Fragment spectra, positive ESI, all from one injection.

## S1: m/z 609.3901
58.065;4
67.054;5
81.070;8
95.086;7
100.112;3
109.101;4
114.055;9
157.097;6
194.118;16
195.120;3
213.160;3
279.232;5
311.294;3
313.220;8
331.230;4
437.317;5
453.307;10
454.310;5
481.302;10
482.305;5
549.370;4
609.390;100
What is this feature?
Mass differences fit C2H4O2 to 549.370. Small ions: 157.097 C7H13N2O2+, 114.055 C5H8NO2+, 109.101 C8H13+, 100.112 C6H14N+, 95.086 C7H11+, 81.070 C6H9+, 67.054 C5H7+, 58.065 C3H8N+. Eluted at 9.1 min.

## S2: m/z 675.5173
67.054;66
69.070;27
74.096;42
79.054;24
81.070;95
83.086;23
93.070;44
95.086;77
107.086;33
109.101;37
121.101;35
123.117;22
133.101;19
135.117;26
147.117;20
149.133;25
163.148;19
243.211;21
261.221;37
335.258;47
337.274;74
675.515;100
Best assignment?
Tentative composition C39H72NaO7+. Eluted at 9.7 min.
Peak assignments: m/z 67.054 C5H7+; m/z 69.070 C5H9+; m/z 79.054 C6H7+; m/z 81.070 C6H9+; m/z 83.086 C6H11+; m/z 93.070 C7H9+; m/z 95.086 C7H11+; m/z 107.086 C8H11+; m/z 109.101 C8H13+; m/z 123.117 C9H15+; m/z 133.101 C10H13+; m/z 135.117 C10H15+; m/z 147.117 C11H15+; m/z 149.133 C11H17+; m/z 163.148 C12H19+; m/z 243.211 C18H27+; m/z 261.221 C18H29O+; m/z 335.258 C21H35O3+; m/z 337.274 C21H37O3+; m/z 675.515 C39H72NaO7+ precursor

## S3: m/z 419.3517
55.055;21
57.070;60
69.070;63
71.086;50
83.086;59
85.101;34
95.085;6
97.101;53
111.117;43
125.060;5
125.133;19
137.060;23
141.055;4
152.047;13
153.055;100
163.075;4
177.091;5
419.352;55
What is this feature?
Tentative composition C27H47O3+. This scan alone may not settle the call. Confidence 0.62. Eluted at 10.1 min.
Peak assignments: m/z 55.055 C4H7+; m/z 57.070 C4H9+; m/z 69.070 C5H9+; m/z 71.086 C5H11+; m/z 83.086 C6H11+; m/z 85.101 C6H13+; m/z 95.085 C7H11+; m/z 97.101 C7H13+; m/z 111.117 C8H15+; m/z 125.060 C7H9O2+; m/z 125.133 C9H17+; m/z 137.060 C8H9O2+; m/z 141.055 C7H9O3+; m/z 152.047 C8H8O3+•; m/z 153.055 C8H9O3+; m/z 163.075 C10H11O2+; m/z 177.091 C11H13O2+; m/z 419.352 C27H47O3+ precursor

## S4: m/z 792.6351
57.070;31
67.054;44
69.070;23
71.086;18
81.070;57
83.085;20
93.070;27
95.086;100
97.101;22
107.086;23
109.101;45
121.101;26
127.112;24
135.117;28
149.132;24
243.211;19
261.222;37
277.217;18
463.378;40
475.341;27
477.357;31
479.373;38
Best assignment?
Small ions: 149.132 C11H17+, 135.117 C10H15+, 127.112 C8H15O+, 109.101 C8H13+, 107.086 C8H11+, 97.101 C7H13+, 95.086 C7H11+, 93.070 C7H9+, 83.085 C6H11+, 81.070 C6H9+, 71.086 C5H11+, 69.070 C5H9+, 67.054 C5H7+, 57.070 C4H9+. Eluted at 10.7 min.

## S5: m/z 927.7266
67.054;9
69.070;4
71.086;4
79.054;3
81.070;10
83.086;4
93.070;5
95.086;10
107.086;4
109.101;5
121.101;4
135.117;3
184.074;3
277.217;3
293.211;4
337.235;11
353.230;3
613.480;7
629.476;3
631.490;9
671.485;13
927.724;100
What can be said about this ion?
Small ions: 135.117 C10H15+, 109.101 C8H13+, 107.086 C8H11+, 95.086 C7H11+, 93.070 C7H9+, 83.086 C6H11+, 81.070 C6H9+, 79.054 C6H7+, 71.086 C5H11+, 69.070 C5H9+, 67.054 C5H7+. Eluted at 12.1 min.

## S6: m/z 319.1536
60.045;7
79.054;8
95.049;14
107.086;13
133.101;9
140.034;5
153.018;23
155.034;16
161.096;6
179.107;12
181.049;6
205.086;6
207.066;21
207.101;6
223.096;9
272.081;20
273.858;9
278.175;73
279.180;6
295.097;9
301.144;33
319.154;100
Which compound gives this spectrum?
C18H23O5+; most likely C18H22O5 as [M+H]+. No structure assigned. Confidence 0.83. Eluted at 12.2 min.
Peak assignments: m/z 79.054 C6H7+; m/z 95.049 C6H7O+; m/z 107.086 C8H11+; m/z 133.101 C10H13+; m/z 153.018 C7H5O4+; m/z 155.034 C7H7O4+; m/z 161.096 C11H13O+; m/z 179.107 C11H15O2+; m/z 181.049 C9H9O4+; m/z 205.086 C12H13O3+; m/z 207.066 C11H11O4+; m/z 207.101 C12H15O3+; m/z 223.096 C12H15O4+; m/z 301.144 C18H21O4+; m/z 319.154 C18H23O5+ precursor

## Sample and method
Species: Alternaria
Instrument: Q Exactive
Study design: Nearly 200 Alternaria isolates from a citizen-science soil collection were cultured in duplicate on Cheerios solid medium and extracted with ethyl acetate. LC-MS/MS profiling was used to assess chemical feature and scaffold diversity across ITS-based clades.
Extract: ethyl acetate
Time: 3 weeks
Method: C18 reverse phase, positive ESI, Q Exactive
Material: fungal culture extract
Title: Chemical and Genetic Fungal Diversity
